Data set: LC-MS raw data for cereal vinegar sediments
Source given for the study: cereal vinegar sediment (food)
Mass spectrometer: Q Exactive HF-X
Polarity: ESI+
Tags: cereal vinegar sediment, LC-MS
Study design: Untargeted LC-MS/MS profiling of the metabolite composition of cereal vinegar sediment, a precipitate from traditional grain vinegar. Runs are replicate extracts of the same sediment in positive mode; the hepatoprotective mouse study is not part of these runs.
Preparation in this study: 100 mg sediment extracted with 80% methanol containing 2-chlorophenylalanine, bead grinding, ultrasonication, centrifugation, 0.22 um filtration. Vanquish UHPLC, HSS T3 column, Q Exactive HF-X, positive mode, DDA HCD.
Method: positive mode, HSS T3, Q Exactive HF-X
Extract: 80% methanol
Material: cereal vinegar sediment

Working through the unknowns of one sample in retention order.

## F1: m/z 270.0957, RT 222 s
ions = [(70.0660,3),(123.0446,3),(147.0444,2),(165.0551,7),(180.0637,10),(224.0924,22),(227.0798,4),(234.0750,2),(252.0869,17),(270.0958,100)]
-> Neutral losses: H2O to 252.0869, 2 H2O to 234.0750, CH2O2 to 224.0924. By mass alone: 70.0660 C4H8N+. Formula: undetermined. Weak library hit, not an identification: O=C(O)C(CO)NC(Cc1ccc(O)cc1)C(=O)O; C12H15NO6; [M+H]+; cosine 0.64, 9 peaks. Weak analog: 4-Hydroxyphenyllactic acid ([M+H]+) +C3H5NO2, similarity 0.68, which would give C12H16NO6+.

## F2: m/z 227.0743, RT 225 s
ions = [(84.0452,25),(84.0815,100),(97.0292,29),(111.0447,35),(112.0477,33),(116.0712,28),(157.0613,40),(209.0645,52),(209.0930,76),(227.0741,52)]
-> Neutral losses: H2O to 209.0645. By mass alone: 157.0613 C6H9N2O3+, 111.0447 C6H7O2+, 97.0292 C5H5O2+. Formula: undetermined. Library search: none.

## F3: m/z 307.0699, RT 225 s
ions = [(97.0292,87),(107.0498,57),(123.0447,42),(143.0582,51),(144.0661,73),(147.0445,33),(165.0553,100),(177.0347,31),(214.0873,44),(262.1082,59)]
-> By mass alone: 144.0661 C6H10NO3+, 123.0447 C7H7O2+, 107.0498 C7H7O+, 97.0292 C5H5O2+. Formula: undetermined. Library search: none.

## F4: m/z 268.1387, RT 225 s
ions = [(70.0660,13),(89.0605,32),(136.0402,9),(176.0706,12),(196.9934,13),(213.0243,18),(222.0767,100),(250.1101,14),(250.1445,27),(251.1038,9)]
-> Ion formula probably C10H22NO7+.

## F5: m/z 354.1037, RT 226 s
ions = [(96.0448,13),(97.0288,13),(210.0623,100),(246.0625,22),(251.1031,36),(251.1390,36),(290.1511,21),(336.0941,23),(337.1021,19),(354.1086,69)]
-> Neutral losses: H2O to 336.0941. By mass alone: 97.0288 C5H5O2+, 96.0448 C5H6NO+. Formula: undetermined. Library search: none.

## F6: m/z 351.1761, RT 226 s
ions = [(72.0816,15,"C4H10N+"),(86.0971,49,"C5H12N+"),(128.1080,12,"C7H14NO+"),(189.1232,14,"C8H17N2O3+"),(219.1346,16,"C9H19N2O4+"),(234.1346,14,"C10H20NO5+"),(267.1345,100,"C13H19N2O4+ (CH8O4 lost)"),(297.1472,13),(315.1590,23),(334.0963,12)]
-> Ion C14H27N2O8+, likely [M+H]+ of C14H26N2O8; structure open.

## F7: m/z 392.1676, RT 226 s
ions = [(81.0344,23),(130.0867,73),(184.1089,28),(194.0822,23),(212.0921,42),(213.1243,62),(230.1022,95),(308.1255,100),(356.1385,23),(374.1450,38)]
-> By mass alone: 130.0867 C6H12NO2+, 81.0344 C5H5O+. Formula: undetermined. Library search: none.

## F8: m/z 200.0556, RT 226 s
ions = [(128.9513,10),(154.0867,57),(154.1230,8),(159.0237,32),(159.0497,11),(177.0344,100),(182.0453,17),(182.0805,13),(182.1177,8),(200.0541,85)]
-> Neutral losses: H2O to 182.0453. Formula: undetermined. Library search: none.

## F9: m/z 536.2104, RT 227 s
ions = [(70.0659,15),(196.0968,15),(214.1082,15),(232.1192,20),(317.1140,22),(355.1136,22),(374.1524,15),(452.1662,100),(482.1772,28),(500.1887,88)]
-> By mass alone: 70.0659 C4H8N+. Formula: undetermined. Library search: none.

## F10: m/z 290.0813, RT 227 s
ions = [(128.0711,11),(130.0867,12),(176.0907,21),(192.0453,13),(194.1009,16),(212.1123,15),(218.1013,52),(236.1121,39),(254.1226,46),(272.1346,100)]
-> By mass alone: 130.0867 C6H12NO2+, 128.0711 C6H10NO2+. Formula: undetermined. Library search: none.

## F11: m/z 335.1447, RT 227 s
ions = [(70.0658,13,"C4H8N+"),(74.0608,17,"C3H8NO+"),(81.0341,13,"C5H5O+"),(84.0451,17,"C4H6NO+"),(160.0977,20,"C7H14NO3+"),(191.0228,14),(218.1035,22,"C9H16NO5+"),(225.0877,32,"C10H13N2O4+"),(253.0824,100,"C11H13N2O5+ (C2H10O3 lost)"),(271.0939,32,"C11H15N2O6+ (C2H8O2 lost)")]
-> Ion formula probably C13H23N2O8+.

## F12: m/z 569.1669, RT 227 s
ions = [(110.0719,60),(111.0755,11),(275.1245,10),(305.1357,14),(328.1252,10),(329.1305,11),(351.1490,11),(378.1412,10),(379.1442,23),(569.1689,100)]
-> By mass alone: 110.0719 C5H8N3+. Possible markers: 110.0719 (histidine immonium). Formula: undetermined. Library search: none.

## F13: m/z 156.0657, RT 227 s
ions = [(82.0658,10,"C5H8N+ (C2H2O3 lost)"),(84.0452,9,"C4H6NO+ (C3H4O2 lost)"),(86.0608,9,"C4H8NO+ (C3H2O2 lost)"),(110.0604,25,"C6H8NO+ (CH2O2 lost)"),(110.0970,9),(128.0711,50,"C6H10NO2+ (CO lost)"),(133.0081,43),(138.0554,32,"C7H8NO2+ (H2O lost)"),(138.0917,14),(156.0659,100,"C7H10NO3+ (precursor)")]
-> Ion C7H10NO3+, likely [M+H]+ of C7H9NO3; structure open.

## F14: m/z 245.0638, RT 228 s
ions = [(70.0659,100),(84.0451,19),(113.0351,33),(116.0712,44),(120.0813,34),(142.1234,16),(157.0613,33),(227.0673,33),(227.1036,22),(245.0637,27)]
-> By mass alone: 113.0351 C4H5N2O2+, 84.0451 C4H6NO+, 70.0659 C4H8N+. Possible markers: 84.0451 (glutamate or glutamine fragment), 70.0659 (proline immonium). Formula: undetermined. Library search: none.

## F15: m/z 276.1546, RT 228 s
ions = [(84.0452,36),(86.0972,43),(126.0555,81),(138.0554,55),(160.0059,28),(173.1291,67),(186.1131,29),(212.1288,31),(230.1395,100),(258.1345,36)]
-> By mass alone: 173.1291 C8H17N2O2+, 126.0555 C6H8NO2+, 86.0972 C5H12N+, 84.0452 C4H6NO+. Possible markers: 86.0972 (leucine or isoleucine immonium), 84.0452 (glutamate or glutamine fragment). Ranked ion formulas (unconfirmed): C11H22N3O5+ 0.14. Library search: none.

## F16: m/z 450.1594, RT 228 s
ions = [(70.0658,4),(85.0291,21,"C4H5O2+"),(97.0290,9,"C5H5O2+"),(108.0449,25,"C6H6NO+"),(126.0556,100,"C6H8NO2+"),(127.0393,10,"C6H7O3+"),(145.0499,8,"C6H9O4+"),(288.1111,8),(432.1605,7),(450.1599,16,"C18H28NO12+ (precursor)")]
-> Ion C18H28NO12+, likely [M+H]+ of C18H27NO12; structure open.

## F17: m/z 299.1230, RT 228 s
ions = [(72.0816,13,"C4H10N+"),(85.0292,12,"C4H5O2+"),(87.0448,47,"C4H7O2+"),(96.0449,14,"C5H6NO+"),(131.0340,17,"C5H7O4+"),(137.0465,49),(221.0922,11,"C11H13N2O3+ (C2H6O3 lost)"),(223.1085,33,"C11H15N2O3+ (C2H4O3 lost)"),(281.1194,62),(299.1253,100,"C13H19N2O6+ (precursor)")]
-> Ion formula probably C13H19N2O6+. Possibly formed in the source.

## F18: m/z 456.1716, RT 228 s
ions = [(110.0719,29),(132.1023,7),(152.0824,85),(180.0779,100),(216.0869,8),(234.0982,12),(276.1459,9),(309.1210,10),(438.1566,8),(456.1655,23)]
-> By mass alone: 152.0824 C7H10N3O+, 132.1023 C6H14NO2+, 110.0719 C5H8N3+. Possible markers: 110.0719 (histidine immonium). Ranked ion formulas (unconfirmed): C18H26N5O9+ 0.19. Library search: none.

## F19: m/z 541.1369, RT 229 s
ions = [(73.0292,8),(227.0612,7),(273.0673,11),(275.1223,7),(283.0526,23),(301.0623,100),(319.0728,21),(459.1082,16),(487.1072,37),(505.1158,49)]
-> Neutral losses: 3 H2O to 487.1072. By mass alone: 73.0292 C3H5O2+. Formula: undetermined. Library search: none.

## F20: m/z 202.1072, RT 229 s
ions = [(86.0972,9,"C5H12N+"),(130.0084,8),(149.0394,14),(156.0660,9,"C7H10NO3+ (C2H6O lost)"),(156.1021,9,"C8H14NO2+ (CH2O2 lost)"),(161.0394,8),(179.0495,9),(184.0971,27,"C9H14NO3+ (H2O lost)"),(184.1338,20),(202.1075,100,"C9H16NO4+ (precursor)")]
-> Ion C9H16NO4+, likely [M+H]+ of C9H15NO4; structure open.

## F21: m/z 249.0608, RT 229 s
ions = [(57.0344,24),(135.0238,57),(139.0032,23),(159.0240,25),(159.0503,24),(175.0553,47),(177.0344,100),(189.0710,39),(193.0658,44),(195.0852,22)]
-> Formula: undetermined. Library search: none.

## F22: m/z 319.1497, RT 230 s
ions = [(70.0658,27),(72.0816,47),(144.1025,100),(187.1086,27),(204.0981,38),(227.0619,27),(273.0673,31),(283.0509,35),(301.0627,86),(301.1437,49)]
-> Neutral losses: C5H8O4 to 187.1086. By mass alone: 144.1025 C7H14NO2+, 72.0816 C4H10N+, 70.0658 C4H8N+. Possible markers: 70.0658 (proline immonium). Formula: undetermined. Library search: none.

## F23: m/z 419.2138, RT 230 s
ions = [(84.0814,26,"C5H10N+"),(116.0712,22,"C5H10NO2+"),(129.1027,34,"C6H13N2O+"),(130.0868,75,"C6H12NO2+"),(132.1021,20,"C6H14NO2+"),(147.1132,100,"C6H15N2O2+"),(213.1237,19,"C10H17N2O3+"),(257.1145,16,"C11H17N2O5+"),(401.1685,17),(419.2125,30,"C17H31N4O8+ (precursor)")]
-> Ion C17H31N4O8+, likely [M+H]+ of C17H30N4O8; structure open.

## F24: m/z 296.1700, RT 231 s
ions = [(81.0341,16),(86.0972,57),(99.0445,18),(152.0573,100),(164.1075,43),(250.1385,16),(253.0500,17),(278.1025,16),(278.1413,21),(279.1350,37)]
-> By mass alone: 164.1075 C10H14NO+, 99.0445 C5H7O2+, 86.0972 C5H12N+, 81.0341 C5H5O+. Possible markers: 86.0972 (leucine or isoleucine immonium). Formula: undetermined. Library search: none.

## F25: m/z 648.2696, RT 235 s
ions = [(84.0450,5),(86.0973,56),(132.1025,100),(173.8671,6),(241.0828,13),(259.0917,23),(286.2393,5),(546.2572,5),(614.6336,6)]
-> By mass alone: 132.1025 C6H14NO2+, 86.0973 C5H12N+. Possible markers: 86.0973 (leucine or isoleucine immonium). Formula: undetermined. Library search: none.

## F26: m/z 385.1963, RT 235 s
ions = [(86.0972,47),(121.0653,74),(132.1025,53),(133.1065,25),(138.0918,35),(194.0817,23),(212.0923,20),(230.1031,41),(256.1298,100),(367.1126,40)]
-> By mass alone: 138.0918 C8H12NO+, 132.1025 C6H14NO2+, 121.0653 C8H9O+, 86.0972 C5H12N+. Possible markers: 86.0972 (leucine or isoleucine immonium). Formula: undetermined. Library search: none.

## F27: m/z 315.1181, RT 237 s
ions = [(84.0452,43,"C4H6NO+"),(122.0605,41,"C7H8NO+"),(154.0867,77,"C8H12NO2+"),(170.0817,31,"C8H12NO3+"),(221.1292,59),(225.0612,29),(267.1346,100),(297.0414,35),(297.1487,48),(315.1216,34,"C13H19N2O7+ (precursor)")]
-> Ion formula probably C13H19N2O7+.

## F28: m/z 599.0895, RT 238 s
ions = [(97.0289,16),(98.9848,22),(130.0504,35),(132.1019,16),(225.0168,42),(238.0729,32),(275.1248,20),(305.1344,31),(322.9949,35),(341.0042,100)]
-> By mass alone: 130.0504 C5H8NO3+, 97.0289 C5H5O2+. Formula: undetermined. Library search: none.

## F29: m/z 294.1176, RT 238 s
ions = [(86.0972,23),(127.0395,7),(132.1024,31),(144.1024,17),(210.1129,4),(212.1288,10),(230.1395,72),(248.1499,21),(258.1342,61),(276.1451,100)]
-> Ion formula probably C11H20NO8+. Much of the strong signal is not assigned to this ion.

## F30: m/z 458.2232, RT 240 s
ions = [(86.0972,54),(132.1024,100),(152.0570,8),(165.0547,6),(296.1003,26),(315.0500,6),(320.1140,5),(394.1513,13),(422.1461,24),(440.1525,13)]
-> By mass alone: 132.1024 C6H14NO2+, 86.0972 C5H12N+. Possible markers: 86.0972 (leucine or isoleucine immonium). Formula: undetermined. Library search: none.

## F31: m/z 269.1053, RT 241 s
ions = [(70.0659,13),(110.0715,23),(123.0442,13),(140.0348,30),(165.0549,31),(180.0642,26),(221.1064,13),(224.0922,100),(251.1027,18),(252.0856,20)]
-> By mass alone: 110.0715 C5H8N3+, 70.0659 C4H8N+. Possible markers: 110.0715 (histidine immonium). Formula: undetermined. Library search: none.

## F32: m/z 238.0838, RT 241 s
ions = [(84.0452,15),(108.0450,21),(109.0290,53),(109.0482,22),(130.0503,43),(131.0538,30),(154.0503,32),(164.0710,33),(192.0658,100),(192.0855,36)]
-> By mass alone: 154.0503 C7H8NO3+, 130.0503 C5H8NO3+, 109.0290 C6H5O2+, 108.0450 C6H6NO+, 84.0452 C4H6NO+. Possible markers: 84.0452 (glutamate or glutamine fragment). Formula: undetermined. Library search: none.

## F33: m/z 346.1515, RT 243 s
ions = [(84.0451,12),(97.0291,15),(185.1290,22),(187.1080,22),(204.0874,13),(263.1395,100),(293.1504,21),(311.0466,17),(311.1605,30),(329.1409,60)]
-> By mass alone: 97.0291 C5H5O2+, 84.0451 C4H6NO+. Formula: undetermined. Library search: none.

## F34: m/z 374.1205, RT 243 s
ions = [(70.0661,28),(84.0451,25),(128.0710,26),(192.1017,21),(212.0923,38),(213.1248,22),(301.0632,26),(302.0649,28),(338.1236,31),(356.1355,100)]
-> By mass alone: 128.0710 C6H10NO2+, 84.0451 C4H6NO+. Possible markers: 84.0451 (glutamate or glutamine fragment). Formula: undetermined. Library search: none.
